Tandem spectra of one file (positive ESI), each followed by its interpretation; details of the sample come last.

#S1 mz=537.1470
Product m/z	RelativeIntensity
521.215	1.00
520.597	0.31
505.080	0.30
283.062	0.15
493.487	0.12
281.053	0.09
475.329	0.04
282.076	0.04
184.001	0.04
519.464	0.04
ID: Reads as siloxane background ion. This scan alone may not settle the call. Confidence 0.93. Elutes at 22.3 min.

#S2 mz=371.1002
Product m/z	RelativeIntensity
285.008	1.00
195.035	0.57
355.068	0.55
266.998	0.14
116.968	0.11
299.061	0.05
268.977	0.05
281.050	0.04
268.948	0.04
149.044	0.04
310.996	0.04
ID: Reads as siloxane background ion. Confidence 0.95. Elutes at 22.3 min.

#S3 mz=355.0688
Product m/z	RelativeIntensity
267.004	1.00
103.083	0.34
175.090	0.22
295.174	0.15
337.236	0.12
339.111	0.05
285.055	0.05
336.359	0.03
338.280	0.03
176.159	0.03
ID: Reads as siloxane background ion. This scan alone may not settle the call. Confidence 0.93. Elutes at 22.4 min.

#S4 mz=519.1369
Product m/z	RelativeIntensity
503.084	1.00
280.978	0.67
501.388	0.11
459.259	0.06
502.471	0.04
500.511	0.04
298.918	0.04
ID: Reads as siloxane background ion. This scan alone may not settle the call. Confidence 0.93. Elutes at 22.4 min.

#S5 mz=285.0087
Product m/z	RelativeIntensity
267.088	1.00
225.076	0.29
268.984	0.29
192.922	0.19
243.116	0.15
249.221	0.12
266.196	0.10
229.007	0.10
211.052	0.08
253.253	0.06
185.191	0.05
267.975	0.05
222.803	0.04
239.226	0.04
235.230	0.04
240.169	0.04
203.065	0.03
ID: Reads as inorganic or metal-containing ion. This scan alone may not settle the call. Confidence 0.78. Elutes at 22.6 min.

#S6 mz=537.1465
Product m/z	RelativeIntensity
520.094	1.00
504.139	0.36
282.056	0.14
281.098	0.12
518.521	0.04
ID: Reads as siloxane background ion. This scan alone may not settle the call. Confidence 0.93. Elutes at 22.7 min.

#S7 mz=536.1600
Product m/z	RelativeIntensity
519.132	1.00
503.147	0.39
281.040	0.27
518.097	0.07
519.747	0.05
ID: Reads as siloxane background ion. This scan alone may not settle the call. Confidence 0.93. Elutes at 22.8 min.

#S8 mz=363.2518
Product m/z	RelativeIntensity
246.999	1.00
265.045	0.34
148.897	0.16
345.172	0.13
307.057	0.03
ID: The ion is C22H35O4+. This scan alone may not settle the call. Much of the strong signal is not assigned to this ion. Elutes at 22.8 min.

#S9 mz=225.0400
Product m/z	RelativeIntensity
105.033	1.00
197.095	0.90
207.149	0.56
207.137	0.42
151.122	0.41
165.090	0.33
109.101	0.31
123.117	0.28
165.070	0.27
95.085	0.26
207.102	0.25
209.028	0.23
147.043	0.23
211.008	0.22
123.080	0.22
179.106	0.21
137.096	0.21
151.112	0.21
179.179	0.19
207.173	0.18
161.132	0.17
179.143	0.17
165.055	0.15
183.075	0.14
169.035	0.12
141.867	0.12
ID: Formula: undetermined. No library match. Elutes at 22.8 min.

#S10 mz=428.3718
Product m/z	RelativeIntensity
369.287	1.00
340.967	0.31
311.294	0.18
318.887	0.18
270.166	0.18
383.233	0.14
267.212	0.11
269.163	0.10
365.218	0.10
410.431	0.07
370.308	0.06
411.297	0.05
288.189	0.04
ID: The ion is C25H50NO4+. Elutes at 22.9 min.

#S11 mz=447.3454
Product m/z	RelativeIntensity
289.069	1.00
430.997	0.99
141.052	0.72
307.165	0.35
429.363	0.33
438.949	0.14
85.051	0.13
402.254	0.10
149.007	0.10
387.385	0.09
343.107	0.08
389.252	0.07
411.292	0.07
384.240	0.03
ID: Best ion formula, uncertain: C28H47O4+. This scan alone may not settle the call. Much of the strong signal is not assigned to this ion. Elutes at 23.0 min.

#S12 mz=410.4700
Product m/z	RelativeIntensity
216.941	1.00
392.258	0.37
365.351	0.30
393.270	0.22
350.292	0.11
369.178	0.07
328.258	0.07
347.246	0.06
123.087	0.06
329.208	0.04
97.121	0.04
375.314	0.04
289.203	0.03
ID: Best ion formula, uncertain: C28H60N+. Elutes at 23.0 min.

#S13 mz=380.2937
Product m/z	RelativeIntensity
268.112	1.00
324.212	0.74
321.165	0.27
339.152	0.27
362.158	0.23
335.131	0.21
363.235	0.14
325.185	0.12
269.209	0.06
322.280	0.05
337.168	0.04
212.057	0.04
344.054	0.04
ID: The ion is C26H38NO+. This scan alone may not settle the call. Much of the strong signal is not assigned to this ion. Elutes at 23.2 min.

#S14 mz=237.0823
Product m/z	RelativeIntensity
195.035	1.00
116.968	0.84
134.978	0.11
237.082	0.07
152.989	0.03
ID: Reads as calcium adduct ion (CaC8H21O3S+). Confidence 0.93. Elutes at 23.3 min.

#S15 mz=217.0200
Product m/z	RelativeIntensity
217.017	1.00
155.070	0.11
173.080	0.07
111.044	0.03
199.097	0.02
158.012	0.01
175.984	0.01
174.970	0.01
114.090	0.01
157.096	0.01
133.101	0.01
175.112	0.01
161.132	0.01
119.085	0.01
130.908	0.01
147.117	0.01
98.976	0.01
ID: Formula: undetermined. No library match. Elutes at 23.3 min.

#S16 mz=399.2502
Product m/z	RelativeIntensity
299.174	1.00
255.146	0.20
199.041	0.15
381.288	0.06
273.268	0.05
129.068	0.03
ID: The ion is C18H40O7P+. This scan alone may not settle the call. Elutes at 23.4 min.

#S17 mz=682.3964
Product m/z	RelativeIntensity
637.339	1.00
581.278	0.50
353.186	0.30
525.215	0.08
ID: Neutral losses: C2H7N to 637.339. Formula: undetermined. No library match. Elutes at 23.5 min.

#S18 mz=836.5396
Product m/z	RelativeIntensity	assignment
651.532	1.00
207.997	0.83
184.072	0.39	C5H15NO4P+
748.492	0.32	C42H71NO8P+
341.303	0.27	C21H41O3+
749.496	0.21
95.085	0.19	C7H11+
120.966	0.16
629.545	0.14	C41H73O4+
131.085	0.14	C10H11+
91.054	0.13	C7H7+
109.101	0.11	C8H13+
105.069	0.10	C8H9+
119.086	0.09	C9H11+
117.070	0.09	C9H9+
652.596	0.09
93.070	0.09	C7H9+
145.100	0.09	C11H13+
107.085	0.08	C8H11+
159.116	0.07	C12H15+
133.101	0.07	C10H13+
121.101	0.07	C9H13+
123.116	0.06	C9H15+
650.509	0.06
97.101	0.06	C7H13+
143.086	0.05	C11H11+
147.117	0.05	C11H15+
653.601	0.05
ID: A weak lead: PS 40:6, C46H78NO10P, [M+H]+. Confidence 0.68. Elutes at 23.6 min.

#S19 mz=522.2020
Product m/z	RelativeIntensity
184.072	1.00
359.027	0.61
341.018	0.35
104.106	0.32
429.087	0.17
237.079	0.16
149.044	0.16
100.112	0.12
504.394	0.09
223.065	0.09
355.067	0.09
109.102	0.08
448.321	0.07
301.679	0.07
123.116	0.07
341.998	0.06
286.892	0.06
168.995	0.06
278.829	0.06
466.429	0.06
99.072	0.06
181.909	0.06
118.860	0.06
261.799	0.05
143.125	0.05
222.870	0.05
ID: Fragments with one fitting formula: 123.116 C9H15+, 104.106 C5H14NO+, 100.112 C6H14N+. Often a marker: 104.106 (choline); isomers are possible. Formula: undetermined. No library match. Elutes at 23.7 min.

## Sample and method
Organism or sample type: Mus musculus
Acquired on: LTQ Orbitrap Velos
Sample metadata: method: lipidomics LC-MS/MS positive mode, LTQ Orbitrap Velos; material: lung; time: 4 days
Dataset: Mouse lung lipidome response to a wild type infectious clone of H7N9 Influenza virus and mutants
Tags: omics, lipidomics, H7N9
MassIVE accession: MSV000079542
